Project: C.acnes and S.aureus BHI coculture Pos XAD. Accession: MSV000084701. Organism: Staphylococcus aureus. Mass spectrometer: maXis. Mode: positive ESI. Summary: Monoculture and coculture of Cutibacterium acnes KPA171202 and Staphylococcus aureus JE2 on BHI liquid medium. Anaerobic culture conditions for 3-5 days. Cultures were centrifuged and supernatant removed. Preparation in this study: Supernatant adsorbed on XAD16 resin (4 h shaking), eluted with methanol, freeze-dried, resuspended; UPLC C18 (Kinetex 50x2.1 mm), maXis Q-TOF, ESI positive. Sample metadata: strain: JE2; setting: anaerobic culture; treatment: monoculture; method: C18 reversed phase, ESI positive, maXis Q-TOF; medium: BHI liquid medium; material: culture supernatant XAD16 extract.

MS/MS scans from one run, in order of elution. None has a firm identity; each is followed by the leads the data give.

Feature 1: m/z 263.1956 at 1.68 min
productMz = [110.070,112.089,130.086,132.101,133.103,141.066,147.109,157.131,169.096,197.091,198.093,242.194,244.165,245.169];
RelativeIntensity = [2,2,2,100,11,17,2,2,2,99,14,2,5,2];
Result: Ion formula probably C12H27N2O4+. Some main peaks are unassigned, so the spectrum may be mixed.

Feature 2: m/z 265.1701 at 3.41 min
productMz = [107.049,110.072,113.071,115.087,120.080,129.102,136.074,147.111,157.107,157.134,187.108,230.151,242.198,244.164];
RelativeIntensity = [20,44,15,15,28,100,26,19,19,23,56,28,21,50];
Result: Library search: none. No formula scored well. By mass alone: 129.102 C6H13N2O+, 120.080 C8H10N+, 115.087 C5H11N2O+. Commonly read as 120.080 (phenylalanine immonium), though other structures fit.

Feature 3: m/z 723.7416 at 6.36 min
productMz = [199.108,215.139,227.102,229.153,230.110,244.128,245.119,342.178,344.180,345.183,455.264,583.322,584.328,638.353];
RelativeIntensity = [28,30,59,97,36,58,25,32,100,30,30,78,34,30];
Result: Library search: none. No formula scored well.

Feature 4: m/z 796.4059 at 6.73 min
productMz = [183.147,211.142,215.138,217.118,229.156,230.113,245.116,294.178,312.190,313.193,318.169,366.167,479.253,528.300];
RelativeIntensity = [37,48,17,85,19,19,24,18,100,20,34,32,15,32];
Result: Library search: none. No formula scored well.

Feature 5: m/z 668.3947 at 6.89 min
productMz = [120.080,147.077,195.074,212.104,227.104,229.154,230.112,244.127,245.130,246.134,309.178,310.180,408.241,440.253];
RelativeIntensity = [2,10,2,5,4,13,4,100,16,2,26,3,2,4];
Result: Ion formula probably C31H54N7O9+. Estimated probability 0.78.
Fragment ions: 229.154 C11H21N2O3+ | 244.127 C10H18N3O4+

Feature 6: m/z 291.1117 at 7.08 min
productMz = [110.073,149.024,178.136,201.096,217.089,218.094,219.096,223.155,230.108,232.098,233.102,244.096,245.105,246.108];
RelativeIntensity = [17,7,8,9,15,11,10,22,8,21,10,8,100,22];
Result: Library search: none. Ranked ion formulas (unconfirmed): C10H19N4O4S+ 0.13.

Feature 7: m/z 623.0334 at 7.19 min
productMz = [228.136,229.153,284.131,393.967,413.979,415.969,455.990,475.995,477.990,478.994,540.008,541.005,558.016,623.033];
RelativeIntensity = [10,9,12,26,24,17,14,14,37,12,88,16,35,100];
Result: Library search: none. No formula scored well.

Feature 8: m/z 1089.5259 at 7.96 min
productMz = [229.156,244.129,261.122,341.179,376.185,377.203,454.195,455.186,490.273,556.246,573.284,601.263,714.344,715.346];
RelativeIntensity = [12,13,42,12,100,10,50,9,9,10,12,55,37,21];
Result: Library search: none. No formula scored well.

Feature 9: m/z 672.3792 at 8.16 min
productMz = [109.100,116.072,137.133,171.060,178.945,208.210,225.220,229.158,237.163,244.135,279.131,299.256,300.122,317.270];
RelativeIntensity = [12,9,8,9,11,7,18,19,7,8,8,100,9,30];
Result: Ion formula probably C30H58NO15+. Another ion of the same compound would help confirm this. Estimated probability 0.63.
Fragment ions: 109.100 C8H13+ | 225.220 C15H29O+ | 229.158 C16H21O+ | 237.163 C18H21+ | 299.256 C18H35O3+ | 300.122 C17H18NO4+ | 317.270 C21H35NO+•

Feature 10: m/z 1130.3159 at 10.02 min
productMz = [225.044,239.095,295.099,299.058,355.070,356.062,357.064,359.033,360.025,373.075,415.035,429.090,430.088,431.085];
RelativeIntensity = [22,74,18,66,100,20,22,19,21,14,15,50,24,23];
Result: Likely siloxane background ion. Estimated probability 0.95.

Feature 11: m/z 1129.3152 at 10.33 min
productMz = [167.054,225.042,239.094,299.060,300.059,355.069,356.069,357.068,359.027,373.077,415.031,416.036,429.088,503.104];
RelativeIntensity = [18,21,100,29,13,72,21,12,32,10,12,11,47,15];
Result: Likely siloxane background ion. Estimated probability 0.95.

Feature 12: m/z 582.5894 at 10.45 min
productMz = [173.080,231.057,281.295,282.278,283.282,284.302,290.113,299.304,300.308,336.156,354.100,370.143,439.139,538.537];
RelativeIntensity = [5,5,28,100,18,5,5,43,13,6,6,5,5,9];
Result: Ion formula probably C36H76N3O2+. Another ion of the same compound would help confirm this. Estimated probability 0.89.
Fragment ions: 281.295 C18H37N2+ | 282.278 C18H36NO+ | 299.304 C18H39N2O+

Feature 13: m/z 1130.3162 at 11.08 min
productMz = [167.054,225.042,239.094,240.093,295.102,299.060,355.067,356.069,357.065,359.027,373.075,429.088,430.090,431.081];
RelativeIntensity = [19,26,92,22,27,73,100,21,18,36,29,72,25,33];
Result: Likely siloxane background ion. Estimated probability 0.95.
